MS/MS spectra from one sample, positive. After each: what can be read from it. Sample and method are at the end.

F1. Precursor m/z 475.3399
# Vs (above 60% of base peak)
475.3396 [precursor]
# M (5-25%)
209.1171 [C12H17O3+] 210.1207 251.1279 [C14H19O4+]
# W (below 5%)
94.0358 123.0418 137.0573 221.2759 228.0300 233.7816 252.1314 269.2980 269.9190 270.1404 320.7836 394.4675
ID: Tentative composition C29H47O5+. This scan alone may not settle the call. Confidence 0.63. It comes off at 4.5 min.

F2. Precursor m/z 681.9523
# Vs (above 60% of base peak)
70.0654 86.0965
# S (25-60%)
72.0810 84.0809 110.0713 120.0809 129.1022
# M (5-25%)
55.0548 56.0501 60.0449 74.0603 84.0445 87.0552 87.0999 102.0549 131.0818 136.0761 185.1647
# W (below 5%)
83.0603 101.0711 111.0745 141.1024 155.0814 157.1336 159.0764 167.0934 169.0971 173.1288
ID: By mass alone: 136.0761 C8H10NO+, 131.0818 C5H11N2O2+, 129.1022 C6H13N2O+, 120.0809 C8H10N+, 110.0713 C5H8N3+, 102.0549 C4H8NO2+, 87.0552 C3H7N2O+, 86.0965 C5H12N+, 84.0809 C5H10N+, 84.0445 C4H6NO+, 74.0603 C3H8NO+, 72.0810 C4H10N+, 70.0654 C4H8N+, 60.0449 C2H6NO+, 56.0501 C3H6N+, 55.0548 C4H7+. No formula scored well. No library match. It comes off at 4.5 min.

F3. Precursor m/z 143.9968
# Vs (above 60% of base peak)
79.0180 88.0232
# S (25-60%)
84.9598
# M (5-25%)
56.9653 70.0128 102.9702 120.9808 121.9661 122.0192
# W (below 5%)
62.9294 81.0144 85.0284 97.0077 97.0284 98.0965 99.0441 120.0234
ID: Likely inorganic or metal-containing ion. This scan alone may not settle the call. Confidence 0.78. It comes off at 4.6 min.

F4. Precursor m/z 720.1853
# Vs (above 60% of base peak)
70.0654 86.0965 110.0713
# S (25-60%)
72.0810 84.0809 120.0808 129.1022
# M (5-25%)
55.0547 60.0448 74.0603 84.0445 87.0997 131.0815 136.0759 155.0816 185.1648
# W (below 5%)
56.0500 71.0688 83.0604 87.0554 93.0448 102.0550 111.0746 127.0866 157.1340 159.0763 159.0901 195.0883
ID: By mass alone: 155.0816 C7H11N2O2+, 136.0759 C8H10NO+, 131.0815 C5H11N2O2+, 129.1022 C6H13N2O+, 120.0808 C8H10N+, 110.0713 C5H8N3+, 86.0965 C5H12N+, 84.0809 C5H10N+, 84.0445 C4H6NO+, 74.0603 C3H8NO+, 72.0810 C4H10N+, 70.0654 C4H8N+, 60.0448 C2H6NO+, 55.0547 C4H7+. No formula scored well. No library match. It comes off at 4.5 min.

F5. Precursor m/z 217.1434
# Vs (above 60% of base peak)
97.1012 [C7H13+] 125.0962 [C8H13O+]
# S (25-60%)
107.0855 [C8H11+] 135.0805 [C9H11O+] 217.1435 [precursor]
# M (5-25%)
55.0547 [C4H7+] 67.0545 [C5H7+] 69.0337 [C4H5O+] 79.0545 [C6H7+] 83.0857 [C6H11+] 93.0699 [C7H9+] 153.0912 [C9H13O2+] 171.1017 [C9H15O3+] 171.1378 [C10H19O2+]
# W (below 5%)
81.0700 [C6H9+] 98.1045 109.1013 111.0806 126.0997 143.1064 [C8H15O2+] 176.9719 189.1121
ID: Tentatively azelaic acid monoethyl ester, CCOC(=O)CCCCCCCC(=O)O (C11H20O4, [M+H]+). Confidence 0.54. It comes off at 4.6 min.
Ranked candidates for C11H20O4 [M+H]+: azelaic acid monoethyl ester, CCOC(=O)CCCCCCCC(=O)O: 54% | Undecanedioic acid, O=C(O)CCCCCCCCCC(=O)O: 3% | something else: 43%

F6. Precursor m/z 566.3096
# Vs (above 60% of base peak)
104.1069 [C5H14NO+] 184.0732 [C5H15NO4P+]
# M (5-25%)
86.0963 [C5H12N+] 125.0001 [C2H6O4P+] 566.3069 [precursor]
# W (below 5%)
53.0214 60.0813 182.0226 280.9978 398.7491
ID: Tentative composition C26H49NO10P+. Confidence 0.63. It comes off at 4.6 min.

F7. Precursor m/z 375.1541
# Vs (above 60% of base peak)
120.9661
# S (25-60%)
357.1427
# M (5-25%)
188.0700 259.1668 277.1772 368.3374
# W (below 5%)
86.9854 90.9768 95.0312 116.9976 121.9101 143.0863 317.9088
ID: Precursor loses H2O to 357.1427, H3PO4 to 277.1772. No formula scored well. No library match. It comes off at 4.5 min.

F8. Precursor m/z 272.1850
# Vs (above 60% of base peak)
76.0395 [C2H6NO2+] 81.0700 [C6H9+] 95.0856 [C7H11+] 137.1325 [C10H17+] 155.1431 [C10H19O+] 272.1854 [precursor]
# S (25-60%)
161.1326 [C12H17+]
# M (5-25%)
67.0546 [C5H7+] 69.0702 [C5H9+] 84.9598 93.0699 [C7H9+] 105.0697 [C8H9+] 107.0856 [C8H11+] 109.1015 [C8H13+] 119.0853 [C9H11+] 133.1012 [C10H13+] 135.1165 [C10H15+] 151.1482 [C11H19+] 179.1429 [C12H19O+] 192.9109 208.1693 [C13H22NO+] 215.1638 [C12H23O3+] 248.9006 254.1751 [C14H24NO3+] 254.2476
# W (below 5%)
55.0547 121.1009 138.1359
ID: A weak lead: FA 12:1;O amide of glycine, C14H25NO4, [M+H]+. Confidence 0.64. It comes off at 4.7 min.

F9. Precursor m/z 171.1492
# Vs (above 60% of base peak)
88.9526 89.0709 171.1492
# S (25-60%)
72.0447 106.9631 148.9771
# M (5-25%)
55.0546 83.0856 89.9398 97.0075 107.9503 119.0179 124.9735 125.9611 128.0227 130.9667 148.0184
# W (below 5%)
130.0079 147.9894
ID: Tentative composition C9H19N2O+. This scan alone may not settle the call. Much of the strong signal is not assigned to this ion. It comes off at 4.4 min.

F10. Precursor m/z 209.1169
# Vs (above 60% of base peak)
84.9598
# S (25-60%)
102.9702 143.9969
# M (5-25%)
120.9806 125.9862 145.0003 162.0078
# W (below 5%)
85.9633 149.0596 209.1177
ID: Tentative composition C12H17O3+. This ion alone may not settle the call. Much of the strong signal is not assigned to this ion. It comes off at 4.5 min.

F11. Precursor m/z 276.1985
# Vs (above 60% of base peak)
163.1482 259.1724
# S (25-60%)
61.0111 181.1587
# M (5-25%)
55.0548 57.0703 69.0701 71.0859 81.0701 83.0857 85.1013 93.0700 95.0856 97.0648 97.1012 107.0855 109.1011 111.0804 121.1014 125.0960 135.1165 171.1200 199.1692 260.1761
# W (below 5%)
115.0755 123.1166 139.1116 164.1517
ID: Precursor loses NH3 to 259.1724. Candidate ion formulas, none certain: C14H30NO2S+ (97% of fragment height). If right, neutral C14H29NO2S, [M+H]+. If C14H30NO2S+: peaks explained: 259.1724 C14H27O2S+, 199.1692 C12H23O2+, 181.1587 C12H21O+, 171.1200 C10H19S+, 163.1482 C12H19+, 135.1165 C10H15+, 125.0960 C8H13O+, 123.1166 C9H15+, 121.1014 C9H13+, 115.0755 C6H11O2+, 111.0804 C7H11O+, 109.1011 C8H13+, 107.0855 C8H11+, 97.1012 C7H13+, 97.0648 C6H9O+, 95.0856 C7H11+, 93.0700 C7H9+, 85.1013 C6H13+, 83.0857 C6H11+, 81.0701 C6H9+, 71.0859 C5H11+, 69.0701 C5H9+, 61.0111 C2H5S+, 57.0703 C4H9+, 55.0548 C4H7+. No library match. It comes off at 4.8 min.

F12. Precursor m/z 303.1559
# Vs (above 60% of base peak)
303.1554 [precursor]
# M (5-25%)
57.0705 [C4H9+] 71.0859 [C5H11+] 99.0805 [C6H11O+] 209.1174 [C12H17O3+]
# W (below 5%)
98.9756 116.9863 143.0843 175.0158 190.9867 246.0910
ID: Tentative composition C16H24NaO4+. Confidence 0.75. It comes off at 4.5 min.
Ranked candidates for C16H24O4 [M+Na]+: octyl 4-hydroxy-3-methoxybenzoate, CCCCCCCCOC(=O)c1ccc(O)c(OC)c1: 10% | nonyl 3,4-dihydroxybenzoate, CCCCCCCCCOC(=O)c1ccc(O)c(O)c1: 5% | octyl 3-hydroxy-4-methoxybenzoate, CCCCCCCCOC(=O)c1ccc(OC)c(O)c1: 4% | something else: 81%

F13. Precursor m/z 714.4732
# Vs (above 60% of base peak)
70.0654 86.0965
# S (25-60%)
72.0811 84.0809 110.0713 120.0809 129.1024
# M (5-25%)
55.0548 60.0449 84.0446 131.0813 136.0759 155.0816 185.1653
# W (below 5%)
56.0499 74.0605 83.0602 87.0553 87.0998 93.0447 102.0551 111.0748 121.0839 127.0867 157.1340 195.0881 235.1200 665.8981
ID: By mass alone: 155.0816 C7H11N2O2+, 136.0759 C8H10NO+, 131.0813 C5H11N2O2+, 129.1024 C6H13N2O+, 120.0809 C8H10N+, 110.0713 C5H8N3+, 86.0965 C5H12N+, 84.0809 C5H10N+, 84.0446 C4H6NO+, 72.0811 C4H10N+, 70.0654 C4H8N+, 60.0449 C2H6NO+, 55.0548 C4H7+. No formula scored well. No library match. It comes off at 4.6 min.

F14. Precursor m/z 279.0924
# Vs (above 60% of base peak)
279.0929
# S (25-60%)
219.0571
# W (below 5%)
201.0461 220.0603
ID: Tentative composition C18H16OP+. It comes off at 4.8 min.

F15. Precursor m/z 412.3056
# Vs (above 60% of base peak)
341.2477 [C23H33O2+]
# S (25-60%)
359.2590 [C23H35O3+]
# M (5-25%)
281.2281 323.2368 [C23H31O+] 342.2507
# W (below 5%)
65.0984 89.0434 107.0856 131.1129 159.1169 161.1315 213.1280 [C15H17O+] 213.1648 231.1390 247.1692 360.2641
ID: Tentatively Norcholic acid, CC(CC(=O)O)C1CCC2C3C(O)CC4CC(O)CCC4(C)C3CC(O)C12C (C23H38O5, [M+NH4]+). Likely class: Steroids and steroid derivatives. Confidence 0.63. It comes off at 4.6 min.
Ranked candidates for C23H38O5 [M+NH4]+: Norcholic acid, CC(CC(=O)O)C1CCC2C3C(O)CC4CC(O)CCC4(C)C3CC(O)C12C: 63% | Noravicholic acid, CC(CC(=O)O)C1C(O)CC2C3C(O)CC4CC(O)CCC4(C)C3CCC21C: 8% | CC(CCC(=O)O)C1CCC2C1C(O)CC1C2C(O)CC2CC(O)CCC21C: 5% | CC12CCC(O)CC1CC(O)C1C2CC(O)C2(C)C(CCCC(=O)O)CCC12: 3% | CC(CCC(=O)O)C1CCC2C3C(O)CC4CC(O)CCC4C3CC(O)C12C: 3% | something else: 18%

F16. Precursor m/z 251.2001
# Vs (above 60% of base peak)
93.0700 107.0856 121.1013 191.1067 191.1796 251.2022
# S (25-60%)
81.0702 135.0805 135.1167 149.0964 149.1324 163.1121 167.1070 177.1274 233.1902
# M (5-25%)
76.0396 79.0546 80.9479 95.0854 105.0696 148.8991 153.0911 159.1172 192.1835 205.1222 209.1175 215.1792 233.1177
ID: Precursor loses H2O to 233.1902, C2H4O2 to 191.1796. By mass alone: 163.1121 C11H15O+, 149.1324 C11H17+, 149.0964 C10H13O+, 135.1167 C10H15+, 135.0805 C9H11O+, 121.1013 C9H13+, 107.0856 C8H11+, 105.0696 C8H9+, 95.0854 C7H11+, 93.0700 C7H9+, 81.0702 C6H9+, 79.0546 C6H7+. No formula scored well. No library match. It comes off at 4.6 min.

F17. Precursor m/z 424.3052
# Vs (above 60% of base peak)
353.2477 [C24H33O2+]
# S (25-60%)
90.9767 113.0599 [C6H9O2+] 371.2586 [C24H35O3+] 389.2706 [C24H37O4+]
# M (5-25%)
213.1635 [C16H21+] 220.9361 243.1368 245.1541 253.1594 271.1689 288.9219 307.2418 [C23H31+] 317.2292 335.2372 [C24H31O+] 354.2527
# W (below 5%)
66.0364 93.0698 140.0683 147.1168 197.1334 235.1481 371.0517 384.1198 407.2786 417.0793
ID: Tentatively 7-Ketodeoxycholic acid, CC(CCC(=O)O)C1CCC2C3C(=O)CC4CC(O)CCC4(C)C3CC(O)C12C (C24H38O5, [M+NH4]+). Likely class: Steroids and steroid derivatives. Confidence 0.60. It comes off at 4.6 min.
Ranked candidates for C24H38O5 [M+NH4]+: 7-Ketodeoxycholic acid, CC(CCC(=O)O)C1CCC2C3C(=O)CC4CC(O)CCC4(C)C3CC(O)C12C: 60% | CC(CCC(=O)O)C1CC(=O)C2C3CCC4CC(O)CCC4(C)C3CC(O)C12C: 4% | something else: 36%

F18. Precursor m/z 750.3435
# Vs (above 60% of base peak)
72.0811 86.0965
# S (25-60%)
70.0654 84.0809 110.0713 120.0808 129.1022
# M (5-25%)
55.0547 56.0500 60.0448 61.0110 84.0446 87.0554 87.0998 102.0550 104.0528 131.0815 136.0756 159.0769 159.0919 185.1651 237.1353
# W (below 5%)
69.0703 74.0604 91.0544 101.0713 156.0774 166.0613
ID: By mass alone: 159.0919 C10H11N2+, 136.0756 C8H10NO+, 131.0815 C5H11N2O2+, 129.1022 C6H13N2O+, 120.0808 C8H10N+, 110.0713 C5H8N3+, 102.0550 C4H8NO2+, 87.0554 C3H7N2O+, 86.0965 C5H12N+, 84.0809 C5H10N+, 84.0446 C4H6NO+, 72.0811 C4H10N+, 70.0654 C4H8N+, 60.0448 C2H6NO+, 56.0500 C3H6N+, 55.0547 C4H7+. Candidate ion formulas, none certain: C28H56N5O16S+ (97% of fragment height). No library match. It comes off at 4.7 min.

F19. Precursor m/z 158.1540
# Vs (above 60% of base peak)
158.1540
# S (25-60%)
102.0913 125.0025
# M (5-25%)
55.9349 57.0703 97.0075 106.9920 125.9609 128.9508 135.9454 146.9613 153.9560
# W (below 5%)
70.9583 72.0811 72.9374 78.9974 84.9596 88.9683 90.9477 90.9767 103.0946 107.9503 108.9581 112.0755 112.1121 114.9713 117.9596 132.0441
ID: C9H20NO+; most likely C9H19NO as [M+H]+. No structure assigned. It comes off at 4.6 min.
